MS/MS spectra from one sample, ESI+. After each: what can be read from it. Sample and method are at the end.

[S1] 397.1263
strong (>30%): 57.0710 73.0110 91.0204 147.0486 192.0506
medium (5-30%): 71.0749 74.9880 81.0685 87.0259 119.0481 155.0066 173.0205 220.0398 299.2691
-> Fragments with one fitting formula: 57.0710 C4H9+. Formula candidates: C18H25N2O4S2+ (83% of fragment height); C14H25N2O9S+ (83% of fragment height). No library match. RT 26.4 min.

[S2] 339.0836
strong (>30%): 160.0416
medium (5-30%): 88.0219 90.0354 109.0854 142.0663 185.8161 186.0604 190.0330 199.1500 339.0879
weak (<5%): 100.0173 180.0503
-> Likely formula C15H18N2O3S2 ([M+H]+, ion C15H19N2O3S2+). Class: Carboxylic acids and derivatives. A better scan would help confirm this. RT 26.4 min.
Assigned peaks: m/z 88.0219 C3H6NS+; m/z 142.0663 C10H8N+; m/z 160.0416 C6H10NO2S+; m/z 180.0503 C6H14NOS2+
Structure candidates for C15H18N2O3S2 [M+H]+, most likely first: Pyochelin Methyl Ester, COC(=O)C1CSC(C2CSC(c3ccccc3O)=N2)N1C (30%); Thiazostatin B, CN1C(C2CSC(c3ccccc3O)=N2)SCC1(C)C(=O)O (18%); other (52%)

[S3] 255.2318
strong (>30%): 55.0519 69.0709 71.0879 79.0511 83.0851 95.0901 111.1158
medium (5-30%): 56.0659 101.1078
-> Likely formula C16H30O2 ([M+H]+, ion C16H31O2+). Much of the strong signal is not assigned to this ion. RT 26.4 min.

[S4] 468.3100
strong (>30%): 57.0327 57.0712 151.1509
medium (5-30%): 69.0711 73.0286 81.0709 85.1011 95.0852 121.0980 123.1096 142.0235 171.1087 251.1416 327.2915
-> The ion is C22H47NO7P+. Class: Glycerophospholipids. A better scan would help confirm this. RT 26.5 min.
Assigned peaks: m/z 57.0327 C3H5O+; m/z 57.0712 C4H9+; m/z 69.0711 C5H9+; m/z 73.0286 C3H5O2+; m/z 81.0709 C6H9+; m/z 85.1011 C6H13+; m/z 95.0852 C7H11+; m/z 327.2915 C20H39O3+

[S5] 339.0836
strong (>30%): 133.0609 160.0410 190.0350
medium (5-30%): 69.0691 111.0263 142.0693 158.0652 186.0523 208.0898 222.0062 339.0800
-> [M+H]+ of C15H18N2O3S2; a weak lead is Pyochelin Methyl Ester, COC(=O)C1CSC(C2CSC(c3ccccc3O)=N2)N1C or something close to it. A better scan would help confirm this. RT 26.6 min.
Assigned peaks: m/z 69.0691 C5H9+; m/z 111.0263 C6H7S+; m/z 133.0609 C4H9N2O3+; m/z 142.0693 C7H12NS+; m/z 160.0410 C6H10NO2S+; m/z 190.0350 C7H12NOS2+; m/z 222.0062 C10H8NOS2+; m/z 339.0800 C15H19N2O3S2+ (precursor)
Structure candidates for C15H18N2O3S2 [M+H]+, most likely first: Thiazostatin B, CN1C(C2CSC(c3ccccc3O)=N2)SCC1(C)C(=O)O (17%); Pyochelin Methyl Ester, COC(=O)C1CSC(C2CSC(c3ccccc3O)=N2)N1C (17%); other (66%)

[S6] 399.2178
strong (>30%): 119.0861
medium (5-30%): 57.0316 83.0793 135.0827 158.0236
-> Best ion formula, uncertain: C24H31O5+. RT 26.6 min.
Assigned peaks: m/z 57.0316 C3H5O+; m/z 119.0861 C9H11+
Structure candidates for C24H30O5 [M+H]+, most likely first: Cc1ccc(C2OC3COC(c4ccc(C)c(C)c4)OC3C(C(C)O)O2)cc1C (in silico) (14%); other (86%)

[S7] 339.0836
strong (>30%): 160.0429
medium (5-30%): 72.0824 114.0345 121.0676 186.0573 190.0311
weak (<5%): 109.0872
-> [M+H]+ of C15H18N2O3S2; a weak lead is Pyochelin Methyl Ester, COC(=O)C1CSC(C2CSC(c3ccccc3O)=N2)N1C or something close to it. A better scan would help confirm this. RT 26.6 min.
Assigned peaks: m/z 72.0824 C4H10N+; m/z 121.0676 C5H13OS+; m/z 160.0429 C6H10NO2S+; m/z 186.0573 C8H12NO2S+; m/z 190.0311 C10H8NOS+
Structure candidates for C15H18N2O3S2 [M+H]+, most likely first: Thiazostatin B, CN1C(C2CSC(c3ccccc3O)=N2)SCC1(C)C(=O)O (17%); Pyochelin Methyl Ester, COC(=O)C1CSC(C2CSC(c3ccccc3O)=N2)N1C (17%); other (66%)

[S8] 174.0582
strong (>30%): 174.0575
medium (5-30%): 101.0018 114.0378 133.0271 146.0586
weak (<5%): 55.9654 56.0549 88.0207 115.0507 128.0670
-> Probably not a sample metabolite as such: calcium adduct ion, CaC9H12N+. RT 26.7 min.

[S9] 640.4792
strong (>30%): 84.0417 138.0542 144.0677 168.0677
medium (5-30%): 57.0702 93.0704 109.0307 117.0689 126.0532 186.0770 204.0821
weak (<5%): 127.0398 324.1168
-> Fragments with one fitting formula: 93.0704 C7H9+, 57.0702 C4H9+. No formula scored well. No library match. RT 26.7 min.

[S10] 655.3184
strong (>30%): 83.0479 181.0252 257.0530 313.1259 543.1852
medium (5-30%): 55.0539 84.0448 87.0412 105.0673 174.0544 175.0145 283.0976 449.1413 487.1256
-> Fragments with one fitting formula: 84.0448 C4H6NO+, 55.0539 C4H7+. No formula scored well. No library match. RT 26.7 min.

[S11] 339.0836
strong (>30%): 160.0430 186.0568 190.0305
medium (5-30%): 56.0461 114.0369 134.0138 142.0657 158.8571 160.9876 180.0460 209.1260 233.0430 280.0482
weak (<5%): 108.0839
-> [M+H]+ of C15H18N2O3S2; a weak lead is Pyochelin Methyl Ester, COC(=O)C1CSC(C2CSC(c3ccccc3O)=N2)N1C or something close to it. A better scan would help confirm this. RT 26.8 min.
Assigned peaks: m/z 114.0369 C5H8NS+; m/z 142.0657 C10H8N+; m/z 160.0430 C6H10NO2S+; m/z 190.0305 C10H8NOS+; m/z 209.1260 C11H17N2O2+; m/z 280.0482 C13H14NO2S2+
Structure candidates for C15H18N2O3S2 [M+H]+, most likely first: Thiazostatin B, CN1C(C2CSC(c3ccccc3O)=N2)SCC1(C)C(=O)O (17%); Pyochelin Methyl Ester, COC(=O)C1CSC(C2CSC(c3ccccc3O)=N2)N1C (17%); other (66%)

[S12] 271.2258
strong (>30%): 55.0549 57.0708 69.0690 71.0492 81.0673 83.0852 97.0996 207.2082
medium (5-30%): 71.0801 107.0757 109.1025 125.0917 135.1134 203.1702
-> Best ion formula, uncertain: C16H31O3+. A better scan would help confirm this. RT 26.8 min.
Assigned peaks: m/z 55.0549 C4H7+; m/z 57.0708 C4H9+; m/z 69.0690 C5H9+; m/z 71.0492 C4H7O+; m/z 83.0852 C6H11+; m/z 97.0996 C7H13+; m/z 109.1025 C8H13+; m/z 207.2082 C15H27+
Structure candidates for C16H30O3 [M+H]+, most likely first: 9-Oxohexadecanoic acid, CCCCCCCC(=O)CCCCCCCC(=O)O (17%); 10-keto palmitic acid, CCCCCCC(=O)CCCCCCCCC(=O)O (4%); other (79%)

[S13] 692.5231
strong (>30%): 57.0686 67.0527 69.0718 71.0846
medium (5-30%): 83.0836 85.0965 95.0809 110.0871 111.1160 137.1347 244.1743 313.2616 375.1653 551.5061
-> Likely formula C37H74NO8P ([M+H]+, ion C37H75NO8P+). Class: Glycerophospholipids. RT 26.8 min.
Assigned peaks: m/z 57.0686 C4H9+; m/z 67.0527 C5H7+; m/z 71.0846 C5H11+; m/z 83.0836 C6H11+; m/z 111.1160 C8H15+; m/z 551.5061 C35H67O4+

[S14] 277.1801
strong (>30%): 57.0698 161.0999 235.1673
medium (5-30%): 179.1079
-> Likely formula C17H24O3 ([M+H]+, ion C17H25O3+). RT 27.0 min.
Assigned peaks: m/z 57.0698 C4H9+; m/z 179.1079 C11H15O2+; m/z 235.1673 C15H23O2+
Structure candidates for C17H24O3 [M+H]+, most likely first: (2,6-ditert-butyl-4-formylphenyl) acetate, CC(=O)Oc1c(C(C)(C)C)cc(C=O)cc1C(C)(C)C (6%); (2,4-ditert-butyl-6-formylphenyl) acetate, CC(=O)Oc1c(C=O)cc(C(C)(C)C)cc1C(C)(C)C (4%); (3,6-ditert-butyl-2-formylphenyl) acetate, CC(=O)Oc1c(C(C)(C)C)ccc(C(C)(C)C)c1C=O (4%); other (86%)

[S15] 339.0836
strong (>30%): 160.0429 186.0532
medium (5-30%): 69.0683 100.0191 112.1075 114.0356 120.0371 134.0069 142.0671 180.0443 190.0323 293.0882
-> [M+H]+ of C15H18N2O3S2; best candidate, uncertain: Pyochelin Methyl Ester, COC(=O)C1CSC(C2CSC(c3ccccc3O)=N2)N1C. A better scan would help confirm this. RT 27.1 min.
Assigned peaks: m/z 69.0683 C5H9+; m/z 134.0069 C7H4NS+; m/z 142.0671 C7H12NS+; m/z 160.0429 C6H10NO2S+; m/z 190.0323 C10H8NOS+
Structure candidates for C15H18N2O3S2 [M+H]+, most likely first: Pyochelin Methyl Ester, COC(=O)C1CSC(C2CSC(c3ccccc3O)=N2)N1C (51%); Thiazostatin B, CN1C(C2CSC(c3ccccc3O)=N2)SCC1(C)C(=O)O (22%); CCN1C(C(=O)O)CSC1C1CSC(c2ccccc2O)=N1 (4%); other (23%)

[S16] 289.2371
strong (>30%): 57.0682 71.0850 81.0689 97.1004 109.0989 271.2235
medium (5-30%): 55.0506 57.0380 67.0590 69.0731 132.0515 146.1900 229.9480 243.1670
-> Likely the lipid MG 13:0 (C16H32O4, [M+H]+). RT 27.1 min.
Assigned peaks: m/z 57.0682 C4H9+; m/z 71.0850 C5H11+; m/z 81.0689 C6H9+; m/z 97.1004 C7H13+; m/z 271.2235 C16H31O3+

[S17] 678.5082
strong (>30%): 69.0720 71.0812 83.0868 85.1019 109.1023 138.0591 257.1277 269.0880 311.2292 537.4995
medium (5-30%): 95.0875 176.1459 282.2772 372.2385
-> The ion is C36H73NO8P+. Class: Glycerophospholipids. RT 27.1 min.
Assigned peaks: m/z 83.0868 C6H11+; m/z 85.1019 C6H13+; m/z 109.1023 C8H13+; m/z 257.1277 C13H22O3P+; m/z 282.2772 C18H36NO+

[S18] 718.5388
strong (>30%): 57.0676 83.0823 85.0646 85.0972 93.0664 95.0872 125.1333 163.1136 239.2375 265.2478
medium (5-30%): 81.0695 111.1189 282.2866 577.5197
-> The ion is C39H77NO8P+. RT 27.1 min.

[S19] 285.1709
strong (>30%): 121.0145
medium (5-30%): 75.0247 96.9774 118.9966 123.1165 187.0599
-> Precursor loses C6H10O5 to 123.1165. Formula candidates: C15H25O5+ (88% of fragment height); C16H29S2+ (88% of fragment height). The first would be C15H24O5 as [M+H]+. Under C15H25O5+: fragments: 187.0599 C8H11O5+, 123.1165 C9H15+, 121.0145 C3H5O5+, 118.9966 C3H3O5+. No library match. RT 27.2 min.

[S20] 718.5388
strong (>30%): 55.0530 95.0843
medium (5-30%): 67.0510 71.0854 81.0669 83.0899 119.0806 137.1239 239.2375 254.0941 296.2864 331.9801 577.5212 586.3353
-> Likely the lipid PE 34:1 (C39H76NO8P, [M+H]+). RT 27.2 min.
Assigned peaks: m/z 55.0530 C4H7+; m/z 71.0854 C5H11+; m/z 95.0843 C7H11+; m/z 239.2375 C16H31O+; m/z 577.5212 C37H69O4+

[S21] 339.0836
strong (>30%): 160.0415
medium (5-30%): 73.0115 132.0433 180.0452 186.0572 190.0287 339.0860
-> Likely Pyochelin Methyl Ester, COC(=O)C1CSC(C2CSC(c3ccccc3O)=N2)N1C or a close isomer (C15H18N2O3S2, [M+H]+). RT 27.3 min.
Assigned peaks: m/z 73.0115 C3H5S+; m/z 132.0433 C8H6NO+; m/z 160.0415 C6H10NO2S+; m/z 186.0572 C8H12NO2S+; m/z 339.0860 C15H19N2O3S2+ (precursor)
Structure candidates for C15H18N2O3S2 [M+H]+, most likely first: Pyochelin Methyl Ester, COC(=O)C1CSC(C2CSC(c3ccccc3O)=N2)N1C (15%); Thiazostatin B, CN1C(C2CSC(c3ccccc3O)=N2)SCC1(C)C(=O)O (15%); other (70%)

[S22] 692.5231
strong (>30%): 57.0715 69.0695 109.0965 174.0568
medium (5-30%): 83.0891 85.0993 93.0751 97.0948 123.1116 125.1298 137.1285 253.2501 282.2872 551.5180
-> Likely formula C37H74NO8P ([M+H]+, ion C37H75NO8P+). Much of the strong signal is not assigned to this ion. RT 27.3 min.

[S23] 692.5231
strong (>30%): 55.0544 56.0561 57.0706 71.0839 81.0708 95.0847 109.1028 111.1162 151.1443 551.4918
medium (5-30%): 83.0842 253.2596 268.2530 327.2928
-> Likely formula C37H74NO8P ([M+H]+, ion C37H75NO8P+). Class: Glycerophospholipids. A better scan would help confirm this. RT 27.3 min.
Assigned peaks: m/z 55.0544 C4H7+; m/z 57.0706 C4H9+; m/z 71.0839 C5H11+; m/z 81.0708 C6H9+; m/z 83.0842 C6H11+; m/z 95.0847 C7H11+; m/z 109.1028 C8H13+; m/z 111.1162 C8H15+

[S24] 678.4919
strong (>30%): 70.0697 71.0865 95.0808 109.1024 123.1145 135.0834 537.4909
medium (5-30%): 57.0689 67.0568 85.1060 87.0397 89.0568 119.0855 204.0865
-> Fragments with one fitting formula: 109.1024 C8H13+, 71.0865 C5H11+, 57.0689 C4H9+. No formula scored well. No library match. RT 27.4 min.

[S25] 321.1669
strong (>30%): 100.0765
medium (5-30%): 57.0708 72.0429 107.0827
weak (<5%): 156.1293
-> Fragments with one fitting formula: 72.0429 C3H6NO+, 57.0708 C4H9+. Formula candidates: C13H25N2O7+ (92% of fragment height). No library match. RT 27.4 min.

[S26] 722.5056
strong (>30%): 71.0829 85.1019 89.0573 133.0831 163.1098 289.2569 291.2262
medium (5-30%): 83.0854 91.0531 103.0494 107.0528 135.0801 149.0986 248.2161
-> The ion is C37H72NO12+. Much of the strong signal is not assigned to this ion. RT 27.4 min.

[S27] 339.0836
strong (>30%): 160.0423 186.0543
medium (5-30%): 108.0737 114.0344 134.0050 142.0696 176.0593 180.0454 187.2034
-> Likely Pyochelin Methyl Ester, COC(=O)C1CSC(C2CSC(c3ccccc3O)=N2)N1C or a close isomer (C15H18N2O3S2, [M+H]+). A better scan would help confirm this. RT 27.5 min.
Assigned peaks: m/z 134.0050 C7H4NS+; m/z 142.0696 C7H12NS+; m/z 160.0423 C6H10NO2S+; m/z 186.0543 C11H8NO2+
Structure candidates for C15H18N2O3S2 [M+H]+, most likely first: Pyochelin Methyl Ester, COC(=O)C1CSC(C2CSC(c3ccccc3O)=N2)N1C (24%); Thiazostatin B, CN1C(C2CSC(c3ccccc3O)=N2)SCC1(C)C(=O)O (16%); other (60%)

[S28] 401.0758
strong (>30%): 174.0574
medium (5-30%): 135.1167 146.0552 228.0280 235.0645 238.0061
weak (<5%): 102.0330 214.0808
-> Formula candidates: C14H17N4O8S+ (89% of fragment height); C18H17N4O3S2+ (89% of fragment height). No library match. RT 27.5 min.

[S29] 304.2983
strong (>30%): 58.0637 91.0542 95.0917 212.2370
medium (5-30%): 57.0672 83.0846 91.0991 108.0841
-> Formula candidates: C21H38N+ (66% of fragment height). Under C21H38N+: main product ions: 212.2370 C14H30N+, 91.0542 C7H7+, 83.0846 C6H11+, 58.0637 C3H8N+. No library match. RT 27.5 min.

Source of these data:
Species: Streptomyces sp.
MS platform: 6530A Q-TOF LC/MS
This injection: latitude and longitude as deposited: 18.06 N, 89.48 W
Project: Mexican Actinobacterial Isolates
Keywords: Streptomyces, Nocardia, Natural products
